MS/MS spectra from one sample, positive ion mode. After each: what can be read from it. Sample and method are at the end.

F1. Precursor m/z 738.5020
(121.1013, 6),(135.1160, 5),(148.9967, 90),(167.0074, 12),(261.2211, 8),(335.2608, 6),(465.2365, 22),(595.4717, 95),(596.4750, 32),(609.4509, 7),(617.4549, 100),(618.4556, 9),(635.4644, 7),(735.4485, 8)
Best ion formula, uncertain: C41H73NO8P+. Estimated probability 0.84. Elutes at 11.7 min.
Assigned peaks: m/z 121.1013 C9H13+ | m/z 135.1160 C10H15+ | m/z 261.2211 C18H29O+ | m/z 617.4549 C34H66O7P+

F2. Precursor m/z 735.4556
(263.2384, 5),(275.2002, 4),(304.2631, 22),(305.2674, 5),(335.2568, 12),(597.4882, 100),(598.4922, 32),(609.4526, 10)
Best ion formula, uncertain: C39H69NaO9P+. Another ion of the same compound would help confirm this. Estimated probability 0.56. Elutes at 10.1 min.
Assigned peaks: m/z 275.2002 C18H27O2+ | m/z 597.4882 C37H66NaO4+

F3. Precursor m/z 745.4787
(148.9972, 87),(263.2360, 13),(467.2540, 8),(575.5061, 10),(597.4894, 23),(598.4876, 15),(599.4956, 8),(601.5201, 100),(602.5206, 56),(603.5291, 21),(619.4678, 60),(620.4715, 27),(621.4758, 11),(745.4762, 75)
No confident match or formula. Elutes at 9.4 min.

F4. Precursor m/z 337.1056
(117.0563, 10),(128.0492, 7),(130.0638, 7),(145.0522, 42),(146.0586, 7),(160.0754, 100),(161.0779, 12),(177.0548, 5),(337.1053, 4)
Best ion formula, uncertain: C18H18NaO5+. This scan alone may not settle the call. Some main peaks are unassigned, so the spectrum may be mixed. Elutes at 4.3 min.

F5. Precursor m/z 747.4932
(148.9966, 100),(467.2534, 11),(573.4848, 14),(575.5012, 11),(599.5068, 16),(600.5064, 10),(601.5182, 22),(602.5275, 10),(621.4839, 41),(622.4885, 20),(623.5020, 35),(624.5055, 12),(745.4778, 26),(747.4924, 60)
Ion C41H73NaO8P+, likely [M+Na]+ of C41H73O8P; structure open. Class: Glycerophospholipids. Estimated probability 0.90. Elutes at 11.5 min.
Assigned peaks: m/z 148.9966 C2H7NaO4P+ | m/z 602.5275 C39H70O4+• | m/z 623.5020 C39H68NaO4+ | m/z 747.4924 precursor
Candidates for C41H73O8P [M+Na]+, with the chance of each: CCCCCC=CCC=CCCCCCCCC(=O)OCC(COP(=O)(O)OCC)OC(=O)CCCCCCCC=CCC=CCCCCC: 30% | CCCCCC=CCC=CCC=CCC=CCCCC(=O)OC(COC(=O)CCCCCCCCCCCCCCC)COP(=O)(O)OCC: 11% | not listed: 59%

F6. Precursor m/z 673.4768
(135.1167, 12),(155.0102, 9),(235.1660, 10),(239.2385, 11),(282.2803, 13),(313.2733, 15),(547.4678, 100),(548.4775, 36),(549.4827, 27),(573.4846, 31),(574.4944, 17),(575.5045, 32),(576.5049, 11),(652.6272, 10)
Small ions: 135.1167 C10H15+. Elutes at 10.6 min.

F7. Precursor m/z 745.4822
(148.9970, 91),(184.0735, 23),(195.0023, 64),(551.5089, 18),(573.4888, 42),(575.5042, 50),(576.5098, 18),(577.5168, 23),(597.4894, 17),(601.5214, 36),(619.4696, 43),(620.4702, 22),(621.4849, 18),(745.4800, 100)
Ion C41H71NaO8P+, likely [M+Na]+ of C41H71O8P; structure open. Class: Glycerophospholipids. This scan alone may not settle the call. Estimated probability 0.78. Elutes at 10.5 min.
Assigned peaks: m/z 148.9970 C2H7NaO4P+ | m/z 184.0735 C9H12O4+• | m/z 195.0023 C3H9NaO6P+ | m/z 573.4888 C37H65O4+ | m/z 575.5042 C37H67O4+ | m/z 597.4894 C39H65O4+ | m/z 601.5214 C39H69O4+ | m/z 621.4849 C39H66NaO4+ | m/z 745.4800 precursor
Candidates for C41H71O8P [M+Na]+, with the chance of each: CCC=CCC=CCC=CCCCCCCCC(=O)OC(COC(=O)CCCCCCCC=CCC=CCCCCC)COP(=O)(O)OCC: 30% | not listed: 70%

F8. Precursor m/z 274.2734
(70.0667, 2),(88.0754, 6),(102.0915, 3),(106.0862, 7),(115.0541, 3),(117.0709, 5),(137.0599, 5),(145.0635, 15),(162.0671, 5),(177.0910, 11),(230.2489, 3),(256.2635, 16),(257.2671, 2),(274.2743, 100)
Composition C16H36NO2+; not identified further. Elutes at 5.8 min.

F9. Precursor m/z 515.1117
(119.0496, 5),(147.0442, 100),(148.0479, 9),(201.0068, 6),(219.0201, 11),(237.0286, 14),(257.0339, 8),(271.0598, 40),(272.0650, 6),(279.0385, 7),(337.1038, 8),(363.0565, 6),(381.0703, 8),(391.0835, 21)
Tentative formulas, best first: C24H23N2O9S+ (97% of fragment height). Elutes at 4.2 min.

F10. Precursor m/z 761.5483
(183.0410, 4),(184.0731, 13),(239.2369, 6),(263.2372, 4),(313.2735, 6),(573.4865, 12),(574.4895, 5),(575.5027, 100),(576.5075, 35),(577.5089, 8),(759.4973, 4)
Best ion formula, uncertain: C45H78O7P+. Another ion of the same compound would help confirm this. Estimated probability 0.59. Elutes at 10.3 min.
Assigned peaks: m/z 183.0410 C5H12O5P+ | m/z 184.0731 C9H12O4+• | m/z 239.2369 C16H31O+ | m/z 263.2372 C18H31O+ | m/z 313.2735 C19H37O3+ | m/z 573.4865 C37H65O4+ | m/z 575.5027 C37H67O4+

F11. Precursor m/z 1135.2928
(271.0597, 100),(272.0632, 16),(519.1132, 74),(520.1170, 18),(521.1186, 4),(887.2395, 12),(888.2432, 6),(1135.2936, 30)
Tentatively O=C(O)CC(=O)OCC1OC(Oc2cc(O)cc3[o+]c(-c4ccc(O)cc4)c(OC4OC(COC(=O)C=Cc5ccc(O)cc5)C(O)C(O)C4OC4OC(COC(=O)C=Cc5ccc(O)cc5)C(O)C(O)C4O)cc23)C(O)C(O)C1O or a related isomer (C54H55O27, [M]+). Estimated probability 0.55. Elutes at 4.3 min.
Assigned peaks: m/z 271.0597 C15H11O5+ | m/z 519.1132 C24H23O13+ | m/z 887.2395 C45H43O19+ | m/z 1135.2936 precursor
Candidates for C54H55O27 [M]+, with the chance of each: O=C(O)CC(=O)OCC1OC(Oc2cc(O)cc3[o+]c(-c4ccc(O)cc4)c(OC4OC(COC(=O)C=Cc5ccc(O)cc5)C(O)C(O)C4OC4OC(COC(=O)C=Cc5ccc(O)cc5)C(O)C(O)C4O)cc23)C(O)C(O)C1O: 55% | not listed: 45%

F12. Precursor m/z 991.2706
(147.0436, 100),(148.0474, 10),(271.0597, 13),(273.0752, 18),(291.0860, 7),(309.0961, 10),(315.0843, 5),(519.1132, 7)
Best ion formula, uncertain: C45H51O25+. Estimated probability 0.86. Elutes at 4.2 min.
Assigned peaks: m/z 147.0436 C9H7O2+ | m/z 271.0597 C15H11O5+ | m/z 273.0752 C15H13O5+ | m/z 291.0860 C15H15O6+ | m/z 309.0961 C15H17O7+ | m/z 519.1132 C24H23O13+

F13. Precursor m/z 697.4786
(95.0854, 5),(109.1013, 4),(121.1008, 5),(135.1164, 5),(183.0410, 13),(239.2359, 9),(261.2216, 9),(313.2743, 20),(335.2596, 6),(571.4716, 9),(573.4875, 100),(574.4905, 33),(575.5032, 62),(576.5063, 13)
Best ion formula, uncertain: C39H70O8P+. Another ion of the same compound would help confirm this. Estimated probability 0.67. Elutes at 11.3 min.
Assigned peaks: m/z 95.0854 C7H11+ | m/z 109.1013 C8H13+ | m/z 121.1008 C9H13+ | m/z 135.1164 C10H15+ | m/z 183.0410 C5H12O5P+ | m/z 239.2359 C16H31O+ | m/z 261.2216 C18H29O+ | m/z 313.2743 C19H37O3+ | m/z 335.2596 C21H35O3+ | m/z 571.4716 C37H63O4+ | m/z 573.4875 C37H65O4+ | m/z 575.5032 C37H67O4+

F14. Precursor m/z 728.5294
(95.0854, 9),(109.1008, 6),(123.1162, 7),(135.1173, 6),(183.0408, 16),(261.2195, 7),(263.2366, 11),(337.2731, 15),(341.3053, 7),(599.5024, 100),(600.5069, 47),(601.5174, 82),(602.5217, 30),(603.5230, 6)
Small ions: 135.1173 C10H15+, 123.1162 C9H15+, 109.1008 C8H13+, 95.0854 C7H11+. Elutes at 11.3 min.

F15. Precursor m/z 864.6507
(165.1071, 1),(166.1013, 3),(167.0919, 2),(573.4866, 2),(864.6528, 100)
Composition C48H91NNaO10+; not identified further. Another ion of the same compound would help confirm this. Elutes at 11.3 min.

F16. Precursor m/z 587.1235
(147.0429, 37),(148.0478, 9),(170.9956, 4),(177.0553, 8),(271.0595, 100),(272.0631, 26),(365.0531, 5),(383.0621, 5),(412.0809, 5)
Tentative formulas, best first: C18H28N4O16P+ (97% of fragment height). Elutes at 4.3 min.

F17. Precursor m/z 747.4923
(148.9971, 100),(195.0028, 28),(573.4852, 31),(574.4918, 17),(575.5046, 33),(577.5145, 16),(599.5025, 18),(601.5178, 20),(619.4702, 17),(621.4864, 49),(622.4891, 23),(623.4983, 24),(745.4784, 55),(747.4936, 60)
Tentatively CCC=CCC=CCC=CCCCCCC(=O)OC(COC(=O)CCCCCCCCCC=CCCCCCCCC)COP(=O)(O)OCC or a related isomer (C41H73O8P, [M+Na]+). Another ion of the same compound would help confirm this. Estimated probability 0.51. Elutes at 10.6 min.
Assigned peaks: m/z 148.9971 C2H7NaO4P+ | m/z 195.0028 C3H9NaO6P+ | m/z 575.5046 C37H67O4+ | m/z 577.5145 C35H70NaO4+ | m/z 623.4983 C39H68NaO4+ | m/z 747.4936 precursor

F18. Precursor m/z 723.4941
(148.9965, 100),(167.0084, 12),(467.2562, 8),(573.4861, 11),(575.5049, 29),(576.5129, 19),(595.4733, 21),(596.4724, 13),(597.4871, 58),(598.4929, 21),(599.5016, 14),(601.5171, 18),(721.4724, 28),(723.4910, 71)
Tentatively CCCCCC=CCC=CCCCCCCCC(=O)OCC(COP(=O)(O)OCC)OC(=O)CCCCCCCCCCCCCCC or a related isomer (C39H73O8P, [M+Na]+). Estimated probability 0.52. Elutes at 8.2 min.
Assigned peaks: m/z 148.9965 C2H7NaO4P+ | m/z 167.0084 C2H9NaO5P+ | m/z 575.5049 C37H67O4+ | m/z 576.5129 C37H68O4+• | m/z 599.5016 C37H68NaO4+ | m/z 601.5171 C37H70NaO4+ | m/z 723.4910 precursor
Candidates for C39H73O8P [M+Na]+, with the chance of each: 1-palmitoyl-2-linoleoyl-glycero-3-phosphoethanol, CCCCCC=CCC=CCCCCCCCC(=O)OC(COC(=O)CCCCCCCCCCCCCCC)COP(=O)(O)OCC: 30% | CCCCCC=CCC=CCCCCCCCC(=O)OCC(COP(=O)(O)OCC)OC(=O)CCCCCCCCCCCCCCC: 20% | CCCCCC=CCC=CCCCCCCCC(=O)OC(COC(=O)C(C)CCCCCCCCCCCCC)COP(=O)(O)OCC: 4% | not listed: 46%

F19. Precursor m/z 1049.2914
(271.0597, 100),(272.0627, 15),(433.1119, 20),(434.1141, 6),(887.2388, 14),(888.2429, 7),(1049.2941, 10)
Tentatively O=C(C=Cc1ccc(O)cc1)OCC1OC(OC2C(Oc3cc4c(OC5OC(CO)C(O)C(O)C5O)cc(O)cc4[o+]c3-c3ccc(O)cc3)OC(COC(=O)C=Cc3ccc(O)cc3)C(O)C2O)C(O)C(O)C1O or a related isomer (C51H53O24, [M]+). Estimated probability 0.62. Elutes at 4.1 min.
Assigned peaks: m/z 271.0597 C15H11O5+ | m/z 433.1119 C21H21O10+ | m/z 887.2388 C45H43O19+ | m/z 1049.2941 precursor
Candidates for C51H53O24 [M]+, with the chance of each: O=C(C=Cc1ccc(O)cc1)OCC1OC(OC2C(Oc3cc4c(OC5OC(CO)C(O)C(O)C5O)cc(O)cc4[o+]c3-c3ccc(O)cc3)OC(COC(=O)C=Cc3ccc(O)cc3)C(O)C2O)C(O)C(O)C1O: 62% | not listed: 38%

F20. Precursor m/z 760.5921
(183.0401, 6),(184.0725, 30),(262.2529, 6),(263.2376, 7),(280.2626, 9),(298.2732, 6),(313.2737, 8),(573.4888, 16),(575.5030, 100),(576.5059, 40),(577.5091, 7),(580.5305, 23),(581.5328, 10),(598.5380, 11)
Mass differences fit C6H10O5 to 598.5380, C6H12O6 to 580.5305. Elutes at 10.2 min.

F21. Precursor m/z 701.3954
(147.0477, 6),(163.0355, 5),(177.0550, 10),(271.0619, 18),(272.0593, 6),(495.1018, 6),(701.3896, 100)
Best ion formula, uncertain: C30H62NaO16+. Another ion of the same compound would help confirm this. Elutes at 4.1 min.

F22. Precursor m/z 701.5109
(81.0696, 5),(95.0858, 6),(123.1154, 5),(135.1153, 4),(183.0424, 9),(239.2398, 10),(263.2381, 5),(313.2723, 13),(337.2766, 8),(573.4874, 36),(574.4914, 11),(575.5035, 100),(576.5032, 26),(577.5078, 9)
Tentatively 1-palmitoyl-2-linoleoyl-glycero-3-phosphoethanol, CCCCCC=CCC=CCCCCCCCC(=O)OC(COC(=O)CCCCCCCCCCCCCCC)COP(=O)(O)OCC or a related isomer (C39H73O8P, [M+H]+). Estimated probability 0.55. Elutes at 7.3 min.
Assigned peaks: m/z 81.0696 C6H9+ | m/z 95.0858 C7H11+ | m/z 183.0424 C5H12O5P+ | m/z 263.2381 C18H31O+ | m/z 313.2723 C19H37O3+ | m/z 573.4874 C37H65O4+ | m/z 575.5035 C37H67O4+
Candidates for C39H73O8P [M+H]+, with the chance of each: 1-palmitoyl-2-linoleoyl-glycero-3-phosphoethanol, CCCCCC=CCC=CCCCCCCCC(=O)OC(COC(=O)CCCCCCCCCCCCCCC)COP(=O)(O)OCC: 55% | CCCCCC=CCC=CCCCCCCCC(=O)OCC(COP(=O)(O)OCC)OC(=O)CCCCCCCCCCCCCCC: 13% | CCCCCC=CCC=CCCCCCCCC(=O)OC(COC(=O)C(C)CCCCCCCCCCCCC)COP(=O)(O)OCC: 3% | not listed: 29%

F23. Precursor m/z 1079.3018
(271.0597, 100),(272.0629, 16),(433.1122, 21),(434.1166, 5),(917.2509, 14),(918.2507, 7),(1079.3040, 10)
Tentatively COc1cc(C=CC(=O)OCC2OC(OC3C(Oc4cc5c(OC6OC(CO)C(O)C(O)C6O)cc(=O)cc-5oc4-c4ccc(O)cc4)OC(COC(=O)C=Cc4ccc(O)cc4)C(O)C3O)C(O)C(O)C2O)ccc1O or a related isomer (C52H54O25, [M+H]+). Class: Flavonoids. Estimated probability 0.52. Elutes at 4.1 min.
Assigned peaks: m/z 271.0597 C15H11O5+ | m/z 433.1122 C21H21O10+ | m/z 917.2509 C46H45O20+ | m/z 1079.3040 precursor

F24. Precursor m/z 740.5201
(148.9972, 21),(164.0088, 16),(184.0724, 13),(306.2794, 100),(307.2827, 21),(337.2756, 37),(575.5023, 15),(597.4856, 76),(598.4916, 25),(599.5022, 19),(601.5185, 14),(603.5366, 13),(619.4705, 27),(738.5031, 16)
Best ion formula, uncertain: C41H75NO8P+. Estimated probability 0.80. Elutes at 9.1 min.
Assigned peaks: m/z 184.0724 C5H15NO4P+ | m/z 306.2794 C20H36NO+ | m/z 575.5023 C37H67O4+ | m/z 599.5022 C39H67O4+ | m/z 601.5185 C39H69O4+ | m/z 603.5366 C39H71O4+ | m/z 619.4705 C34H68O7P+

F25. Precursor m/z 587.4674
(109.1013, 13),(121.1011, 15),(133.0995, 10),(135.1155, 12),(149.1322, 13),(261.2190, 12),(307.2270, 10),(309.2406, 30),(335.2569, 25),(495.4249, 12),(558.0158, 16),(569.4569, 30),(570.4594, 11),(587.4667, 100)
Best ion formula, uncertain: C37H63O5+. Elutes at 10.1 min.
Assigned peaks: m/z 109.1013 C8H13+ | m/z 121.1011 C9H13+ | m/z 149.1322 C11H17+ | m/z 307.2270 C19H31O3+ | m/z 309.2406 C19H33O3+ | m/z 335.2569 C21H35O3+ | m/z 569.4569 C37H61O4+ loss of H2O | m/z 587.4667 precursor

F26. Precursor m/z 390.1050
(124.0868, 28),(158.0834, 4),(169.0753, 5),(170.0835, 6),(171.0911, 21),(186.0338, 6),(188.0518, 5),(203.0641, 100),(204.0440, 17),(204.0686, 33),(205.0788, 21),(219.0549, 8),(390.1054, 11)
Small ions: 171.0911 C11H11N2+, 124.0868 C6H10N3+. Elutes at 4.0 min.

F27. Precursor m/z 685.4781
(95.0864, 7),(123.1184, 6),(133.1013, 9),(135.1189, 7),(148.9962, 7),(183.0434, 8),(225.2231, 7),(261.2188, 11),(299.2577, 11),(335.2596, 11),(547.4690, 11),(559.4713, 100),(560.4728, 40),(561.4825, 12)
Tentatively CCC=CCC=CCC=CCCCCCCCC(=O)OC(COC(=O)CCCCCCCCCCCCCC)COP(=O)(O)OCC or a related isomer (C38H69O8P, [M+H]+). Class: Glycerophospholipids. Estimated probability 0.53. Elutes at 10.4 min.
Assigned peaks: m/z 95.0864 C7H11+ | m/z 133.1013 C10H13+ | m/z 183.0434 C12H7O2+ | m/z 299.2577 C18H35O3+ | m/z 335.2596 C21H35O3+ | m/z 547.4690 C35H63O4+ | m/z 559.4713 C36H63O4+
Candidates for C38H69O8P [M+H]+, with the chance of each: CCC=CCC=CCC=CCCCCCCCC(=O)OC(COC(=O)CCCCCCCCCCCCCC)COP(=O)(O)OCC: 42% | not listed: 58%

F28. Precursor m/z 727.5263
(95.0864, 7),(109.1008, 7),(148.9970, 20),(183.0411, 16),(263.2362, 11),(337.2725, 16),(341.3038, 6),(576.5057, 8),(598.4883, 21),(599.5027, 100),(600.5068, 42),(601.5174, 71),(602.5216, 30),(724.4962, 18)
Tentatively CCCCCC=CCC=CCCCCCCCC(=O)OC(COC(=O)CCCCCCCC=CCCCCCCCC)COP(=O)(O)OCC or a related isomer (C41H75O8P, [M+H]+). Estimated probability 0.58. Elutes at 10.9 min.
Assigned peaks: m/z 95.0864 C7H11+ | m/z 109.1008 C8H13+ | m/z 183.0411 C5H12O5P+ | m/z 263.2362 C18H31O+ | m/z 337.2725 C21H37O3+ | m/z 341.3038 C21H41O3+ | m/z 599.5027 C39H67O4+ | m/z 601.5174 C39H69O4+
Candidates for C41H75O8P [M+H]+, with the chance of each: CCCCCC=CCC=CCCCCCCCC(=O)OC(COC(=O)CCCCCCCC=CCCCCCCCC)COP(=O)(O)OCC: 58% | CCCCCC=CCC=CCCCCCCCCCC(=O)OC(COC(=O)CCCCCCCC=CCCCCCC)COP(=O)(O)OCC: 4% | not listed: 38%

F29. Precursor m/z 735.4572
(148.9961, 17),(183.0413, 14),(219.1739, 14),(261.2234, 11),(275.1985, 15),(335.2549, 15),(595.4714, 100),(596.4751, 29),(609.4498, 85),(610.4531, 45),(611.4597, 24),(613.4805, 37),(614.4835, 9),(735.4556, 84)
Not annotated. Elutes at 11.6 min.

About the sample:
Source given for the study: food metagenome
MS platform: maXis
Study design: Untargeted LC-MS/MS foodomics survey of many different foods (plants, meats, fish, teas, nuts) extracted with ethanol. Each sample is a different food item, so the design is a catalogue of food types rather than an intervention.
Method: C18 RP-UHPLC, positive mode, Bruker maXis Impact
Setting: food
Material: radish root
Extract: ethanol
Food type: Radish_raw
Title: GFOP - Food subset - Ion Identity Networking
